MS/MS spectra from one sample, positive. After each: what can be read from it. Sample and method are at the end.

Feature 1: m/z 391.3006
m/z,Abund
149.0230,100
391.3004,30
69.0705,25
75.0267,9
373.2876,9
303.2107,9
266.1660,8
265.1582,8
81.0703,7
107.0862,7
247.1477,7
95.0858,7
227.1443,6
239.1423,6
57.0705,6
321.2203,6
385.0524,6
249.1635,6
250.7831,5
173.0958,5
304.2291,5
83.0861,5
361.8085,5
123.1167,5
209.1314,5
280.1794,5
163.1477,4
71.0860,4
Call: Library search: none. No confident formula. Small ions: 95.0858 C7H11+, 81.0703 C6H9+, 69.0705 C5H9+, 57.0705 C4H9+. Retention time: 651 s.

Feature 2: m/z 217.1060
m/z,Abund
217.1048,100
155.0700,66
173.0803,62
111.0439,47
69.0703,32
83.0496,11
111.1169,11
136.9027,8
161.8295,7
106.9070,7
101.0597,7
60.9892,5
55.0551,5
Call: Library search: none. Ranked ion formulas (unconfirmed): C10H17O5+ 0.86. The first would be C10H16O5 as [M+H]+. If C10H17O5+: fragment formulas: 173.0803 C8H13O4+, 155.0700 C8H11O3+, 111.1169 C8H15+, 111.0439 C6H7O2+, 101.0597 C5H9O2+, 83.0496 C5H7O+, 69.0703 C5H9+, 55.0551 C4H7+. Retention time: 650 s.

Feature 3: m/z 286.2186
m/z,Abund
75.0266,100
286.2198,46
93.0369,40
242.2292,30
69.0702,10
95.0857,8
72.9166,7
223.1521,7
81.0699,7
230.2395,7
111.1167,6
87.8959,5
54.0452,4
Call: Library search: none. Ranked ion formulas (unconfirmed): C16H32NOS+ 0.73. The first would be C16H31NOS as [M+H]+. If C16H32NOS+: assigned ions: 223.1521 C14H23S+, 111.1167 C8H15+, 95.0857 C7H11+, 93.0369 C3H9OS+, 81.0699 C6H9+, 75.0266 C3H7S+, 69.0702 C5H9+. Retention time: 649 s.

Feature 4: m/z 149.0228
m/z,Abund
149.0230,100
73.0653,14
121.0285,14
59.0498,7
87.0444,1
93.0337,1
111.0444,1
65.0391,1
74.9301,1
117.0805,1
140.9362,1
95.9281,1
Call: Ion formula C8H5O3+; adduct and structure open. Retention time: 667 s.

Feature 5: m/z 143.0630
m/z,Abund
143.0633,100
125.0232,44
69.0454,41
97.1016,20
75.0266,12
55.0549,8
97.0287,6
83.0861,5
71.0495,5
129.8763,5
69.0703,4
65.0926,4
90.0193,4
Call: Best ion formula, uncertain: C6H11N2S+. This scan alone may not settle the call. Retention time: 647 s.

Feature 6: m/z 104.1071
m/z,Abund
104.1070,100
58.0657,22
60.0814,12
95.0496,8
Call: Tentatively Choline, C[N+](C)(C)CCO (C5H14NO, [M]+). Retention time: 660 s.
Peaks: 58.0657 C3H8N+ | 60.0814 C3H10N+ | 104.1070 precursor
Possible structures for C5H14NO [M]+ (probability): Choline, C[N+](C)(C)CCO, p=50% | other, p=50%

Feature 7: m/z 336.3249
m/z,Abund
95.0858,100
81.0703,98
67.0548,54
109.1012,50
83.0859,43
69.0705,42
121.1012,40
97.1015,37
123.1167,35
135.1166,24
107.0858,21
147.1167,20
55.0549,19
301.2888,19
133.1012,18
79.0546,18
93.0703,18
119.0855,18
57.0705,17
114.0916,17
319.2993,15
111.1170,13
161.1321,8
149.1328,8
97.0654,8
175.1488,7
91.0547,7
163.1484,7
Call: Likely formula C22H41NO ([M+H]+, ion C22H42NO+). Retention time: 649 s.
Peaks: 55.0549 C4H7+ | 57.0705 C4H9+ | 67.0548 C5H7+ | 69.0705 C5H9+ | 79.0546 C6H7+ | 81.0703 C6H9+ | 83.0859 C6H11+ | 91.0547 C7H7+ | 93.0703 C7H9+ | 95.0858 C7H11+ | 97.0654 C6H9O+ | 97.1015 C7H13+ | 107.0858 C8H11+ | 109.1012 C8H13+ | 111.1170 C8H15+ | 114.0916 C6H12NO+ | 119.0855 C9H11+ | 121.1012 C9H13+ | 123.1167 C9H15+ | 133.1012 C10H13+ | 135.1166 C10H15+ | 147.1167 C11H15+ | 149.1328 C11H17+ | 161.1321 C12H17+ | 163.1484 C12H19+ | 175.1488 C13H19+ | 301.2888 C22H37+ | 319.2993 C22H39O+

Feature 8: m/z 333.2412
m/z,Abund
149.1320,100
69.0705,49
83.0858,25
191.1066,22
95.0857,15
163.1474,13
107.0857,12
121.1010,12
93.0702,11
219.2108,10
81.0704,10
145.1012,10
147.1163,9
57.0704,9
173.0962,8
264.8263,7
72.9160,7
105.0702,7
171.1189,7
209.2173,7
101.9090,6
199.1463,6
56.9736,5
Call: Likely formula C21H32O3 ([M+H]+, ion C21H33O3+). Class: Prenol lipids. Retention time: 649 s.
Peaks: 57.0704 C4H9+ | 69.0705 C5H9+ | 81.0704 C6H9+ | 83.0858 C6H11+ | 93.0702 C7H9+ | 95.0857 C7H11+ | 105.0702 C8H9+ | 107.0857 C8H11+ | 121.1010 C9H13+ | 145.1012 C11H13+ | 147.1163 C11H15+ | 149.1320 C11H17+ | 163.1474 C12H19+ | 173.0962 C12H13O+ | 191.1066 C12H15O2+ | 219.2108 C16H27+
Possible structures for C21H32O3 [M+H]+ (probability): Demethylincisterol A3, CC(C)C(C)C=CC(C)C1CCC2C3=CC(=O)OC3(O)CCC21C, p=33% | Camphosterol A, CC(C=CC(C)C1CCC2C3=CC(=O)OC3CCC21C)C(C)CO, p=12% | Fusariumin C, CCC(C)C(C)C=CC(C)C1CCC2=C(C(=O)O)C(=O)CCC21C, p=5% | Fusosteride A, CC(C)C(C)C=CC(C)C1CCC2=C(CC(=O)O)C(=O)CCC21C, p=5% | other, p=45%

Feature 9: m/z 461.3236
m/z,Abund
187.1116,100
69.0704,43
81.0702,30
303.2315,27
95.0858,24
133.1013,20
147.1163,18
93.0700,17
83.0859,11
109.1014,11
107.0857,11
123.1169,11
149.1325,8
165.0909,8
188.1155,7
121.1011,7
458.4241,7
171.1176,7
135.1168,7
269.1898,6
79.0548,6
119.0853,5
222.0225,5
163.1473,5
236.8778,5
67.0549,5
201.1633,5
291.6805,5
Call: Best ion formula, uncertain: C28H45O5+. This scan alone may not settle the call. Retention time: 652 s.
Peaks: 67.0549 C5H7+ | 69.0704 C5H9+ | 79.0548 C6H7+ | 81.0702 C6H9+ | 83.0859 C6H11+ | 93.0700 C7H9+ | 95.0858 C7H11+ | 107.0857 C8H11+ | 109.1014 C8H13+ | 119.0853 C9H11+ | 121.1011 C9H13+ | 123.1169 C9H15+ | 133.1013 C10H13+ | 135.1168 C10H15+ | 147.1163 C11H15+ | 149.1325 C11H17+ | 163.1473 C12H19+ | 165.0909 C10H13O2+ | 171.1176 C13H15+ | 187.1116 C13H15O+ | 201.1633 C15H21+ | 269.1898 C19H25O+ | 303.2315 C20H31O2+

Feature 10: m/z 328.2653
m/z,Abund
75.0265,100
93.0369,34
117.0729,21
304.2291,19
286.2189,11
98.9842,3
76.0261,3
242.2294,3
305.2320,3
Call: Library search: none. Ranked ion formulas (unconfirmed): C19H38NOS+ 0.47. Losses from the precursor: C3H6 to 286.2189. Retention time: 648 s.

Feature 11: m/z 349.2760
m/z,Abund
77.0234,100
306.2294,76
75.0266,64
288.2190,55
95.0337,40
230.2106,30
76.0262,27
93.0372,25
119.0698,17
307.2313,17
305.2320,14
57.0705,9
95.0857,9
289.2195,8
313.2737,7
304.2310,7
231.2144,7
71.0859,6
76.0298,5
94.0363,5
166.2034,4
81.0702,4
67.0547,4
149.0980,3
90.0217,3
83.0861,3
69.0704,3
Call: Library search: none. No confident formula. Small ions: 119.0698 C5H11O3+, 95.0857 C7H11+, 77.0234 C2H5O3+, 71.0859 C5H11+, 57.0705 C4H9+. Retention time: 667 s.

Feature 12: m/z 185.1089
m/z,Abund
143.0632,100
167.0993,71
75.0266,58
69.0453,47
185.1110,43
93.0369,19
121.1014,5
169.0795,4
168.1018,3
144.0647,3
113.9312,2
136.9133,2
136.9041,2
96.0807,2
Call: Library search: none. No confident formula. Losses from the precursor: H2O to 167.0993, C3H6 to 143.0632. Retention time: 658 s.

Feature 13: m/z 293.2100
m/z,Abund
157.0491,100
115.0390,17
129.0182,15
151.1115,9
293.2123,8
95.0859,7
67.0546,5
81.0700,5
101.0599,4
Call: Best ion formula, uncertain: C18H29O3+. This spectrum alone may not be enough to confirm it. Some main peaks are unassigned, so the spectrum may be mixed. Retention time: 654 s.

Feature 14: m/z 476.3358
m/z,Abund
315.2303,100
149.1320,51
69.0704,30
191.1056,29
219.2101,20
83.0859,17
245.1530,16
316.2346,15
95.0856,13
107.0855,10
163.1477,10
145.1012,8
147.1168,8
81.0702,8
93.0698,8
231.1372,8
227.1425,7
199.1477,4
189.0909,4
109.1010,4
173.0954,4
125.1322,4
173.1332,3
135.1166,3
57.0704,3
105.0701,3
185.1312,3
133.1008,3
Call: Best ion formula, uncertain: C28H46NO5+. Class: Prenol lipids. Retention time: 668 s.
Peaks: 69.0704 C5H9+ | 81.0702 C6H9+ | 83.0859 C6H11+ | 93.0698 C7H9+ | 95.0856 C7H11+ | 107.0855 C8H11+ | 145.1012 C11H13+ | 147.1168 C11H15+ | 149.1320 C11H17+ | 163.1477 C12H19+ | 189.0909 C12H13O2+ | 191.1056 C12H15O2+ | 199.1477 C15H19+ | 219.2101 C16H27+ | 227.1425 C16H19O+ | 231.1372 C15H19O2+ | 245.1530 C16H21O2+

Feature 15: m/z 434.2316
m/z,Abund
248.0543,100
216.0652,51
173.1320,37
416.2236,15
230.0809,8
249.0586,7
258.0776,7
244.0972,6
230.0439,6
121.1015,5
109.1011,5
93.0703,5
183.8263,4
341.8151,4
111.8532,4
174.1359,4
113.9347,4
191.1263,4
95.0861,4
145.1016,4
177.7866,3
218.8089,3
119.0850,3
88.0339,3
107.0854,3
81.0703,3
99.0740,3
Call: Likely formula C27H31NO4 ([M+H]+, ion C27H32NO4+). Retention time: 650 s.

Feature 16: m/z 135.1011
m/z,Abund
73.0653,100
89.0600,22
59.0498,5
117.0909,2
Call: [M+H]+ of C6H14O3, probably 2-(2-Ethoxyethoxy)ethanol, CCOCCOCCO. Class: Organooxygen compounds. Retention time: 661 s.
Peaks: 59.0498 C3H7O+ | 73.0653 C4H9O+ (*CCOCC) | 89.0600 C4H9O2+
Possible structures for C6H14O3 [M+H]+ (probability): 2-(2-Ethoxyethoxy)ethanol, CCOCCOCCO, p=80% | other, p=20%

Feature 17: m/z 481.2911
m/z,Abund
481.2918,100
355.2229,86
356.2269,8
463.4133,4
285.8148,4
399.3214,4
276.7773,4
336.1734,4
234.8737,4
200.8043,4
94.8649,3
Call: Likely formula C28H42O5 ([M+Na]+, ion C28H42NaO5+). This scan alone may not settle the call. Retention time: 667 s.
Peaks: 355.2229 C21H32NaO3+ | 481.2918 precursor
Possible structures for C28H42O5 [M+Na]+ (probability): Chaxine B, CC(C)C(C)C=CC(C)C1CCC2C(=CC(=O)OC3(C)CCC(O)CC3=O)C(=O)CCC21C, p=29% | other, p=71%

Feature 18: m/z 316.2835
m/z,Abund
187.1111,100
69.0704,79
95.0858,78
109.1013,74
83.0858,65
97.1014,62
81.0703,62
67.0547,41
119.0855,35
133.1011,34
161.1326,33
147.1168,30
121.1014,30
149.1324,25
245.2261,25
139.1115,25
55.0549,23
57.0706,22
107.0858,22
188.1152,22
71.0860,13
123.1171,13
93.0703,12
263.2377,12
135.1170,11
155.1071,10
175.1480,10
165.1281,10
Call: Likely formula C18H34O3 ([M+NH4]+, ion C18H38NO3+). Retention time: 648 s.
Peaks: 55.0549 C4H7+ | 57.0706 C4H9+ | 67.0547 C5H7+ | 69.0704 C5H9+ | 71.0860 C5H11+ | 81.0703 C6H9+ | 83.0858 C6H11+ | 93.0703 C7H9+ | 95.0858 C7H11+ | 97.1014 C7H13+ | 107.0858 C8H11+ | 109.1013 C8H13+ | 119.0855 C9H11+ | 121.1014 C9H13+ | 123.1171 C9H15+ | 133.1011 C10H13+ | 135.1170 C10H15+ | 139.1115 C9H15O+ | 147.1168 C11H15+ | 149.1324 C11H17+ | 155.1071 C9H15O2+ | 161.1326 C12H17+ | 165.1281 C11H17O+ | 245.2261 C18H29+ | 263.2377 C18H31O+
Possible structures for C18H34O3 [M+NH4]+ (probability): FA 18:1+1O, CCCCCCCCC1OC1CCCCCCCC(=O)O, p=30% | 10-Oxooctadecanoic acid, CCCCCCCCC(=O)CCCCCCCCC(=O)O, p=9% | other, p=61%

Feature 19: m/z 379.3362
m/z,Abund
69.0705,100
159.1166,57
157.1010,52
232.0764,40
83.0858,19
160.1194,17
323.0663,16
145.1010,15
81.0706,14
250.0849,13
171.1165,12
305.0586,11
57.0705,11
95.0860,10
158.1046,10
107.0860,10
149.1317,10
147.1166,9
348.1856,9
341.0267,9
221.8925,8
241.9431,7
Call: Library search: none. Ranked ion formulas (unconfirmed): C28H43+ 0.19. Small ions: 171.1165 C13H15+, 159.1166 C12H15+, 157.1010 C12H13+, 149.1317 C11H17+, 147.1166 C11H15+, 145.1010 C11H13+, 107.0860 C8H11+, 95.0860 C7H11+, 83.0858 C6H11+, 69.0705 C5H9+, 57.0705 C4H9+. Retention time: 665 s.

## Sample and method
The study covers: Bacteria, Fungi
Acquired on: Q Exactive Plus
Setting: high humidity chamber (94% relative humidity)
Material: building material coupon swab
Project: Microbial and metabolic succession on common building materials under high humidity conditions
